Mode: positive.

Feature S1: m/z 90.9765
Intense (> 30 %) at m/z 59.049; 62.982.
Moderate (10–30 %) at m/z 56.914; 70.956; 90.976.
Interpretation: Reads as inorganic or metal-containing ion. Estimated probability 0.65. Eluted at 10.8 min. Collision energy 60.

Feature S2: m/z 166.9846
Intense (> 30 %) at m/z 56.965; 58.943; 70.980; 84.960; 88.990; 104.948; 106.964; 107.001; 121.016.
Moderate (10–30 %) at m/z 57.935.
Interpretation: Reads as inorganic or metal-containing ion. Estimated probability 0.80. The spectrum may be mixed. Eluted at 10.8 min. Collision energy 60.

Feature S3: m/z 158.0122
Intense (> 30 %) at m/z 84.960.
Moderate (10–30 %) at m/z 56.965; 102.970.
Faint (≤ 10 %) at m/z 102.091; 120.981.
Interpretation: Reads as inorganic or metal-containing ion. Estimated probability 0.80. Eluted at 10.8 min. Collision energy 60.

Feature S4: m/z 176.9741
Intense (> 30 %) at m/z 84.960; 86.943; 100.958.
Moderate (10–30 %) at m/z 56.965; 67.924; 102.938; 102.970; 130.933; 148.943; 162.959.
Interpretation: Reads as inorganic or metal-containing ion. Estimated probability 0.80. Eluted at 10.8 min. Collision energy 60.

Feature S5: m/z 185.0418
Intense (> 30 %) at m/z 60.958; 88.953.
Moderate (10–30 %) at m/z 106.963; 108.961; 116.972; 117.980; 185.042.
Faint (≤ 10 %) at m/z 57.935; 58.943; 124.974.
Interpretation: Reads as inorganic or metal-containing ion. Estimated probability 0.80. The spectrum may be mixed. Eluted at 10.8 min. Collision energy 60.

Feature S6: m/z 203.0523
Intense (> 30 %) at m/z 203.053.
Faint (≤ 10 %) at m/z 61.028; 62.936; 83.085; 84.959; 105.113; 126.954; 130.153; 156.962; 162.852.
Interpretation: Reads as inorganic or metal-containing ion. A better scan would help confirm this. Estimated probability 0.78. Eluted at 10.8 min. Collision energy 60.

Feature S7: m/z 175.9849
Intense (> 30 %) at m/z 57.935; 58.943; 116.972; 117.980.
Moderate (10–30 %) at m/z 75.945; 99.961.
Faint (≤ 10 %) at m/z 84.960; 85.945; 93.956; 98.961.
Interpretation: Reads as inorganic or metal-containing ion. Estimated probability 0.80. Eluted at 10.8 min. Collision energy 60.

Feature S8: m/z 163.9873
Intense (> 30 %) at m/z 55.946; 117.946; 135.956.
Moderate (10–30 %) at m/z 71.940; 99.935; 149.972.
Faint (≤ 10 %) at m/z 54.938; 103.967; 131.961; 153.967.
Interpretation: Reads as inorganic or metal-containing ion. Estimated probability 0.80. Eluted at 10.8 min. Collision energy 60.

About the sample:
MS platform: Thermo Q Exactive Orbitrap
Run type: pooled QC
Method: positive mode, data-dependent top5 MS2
Run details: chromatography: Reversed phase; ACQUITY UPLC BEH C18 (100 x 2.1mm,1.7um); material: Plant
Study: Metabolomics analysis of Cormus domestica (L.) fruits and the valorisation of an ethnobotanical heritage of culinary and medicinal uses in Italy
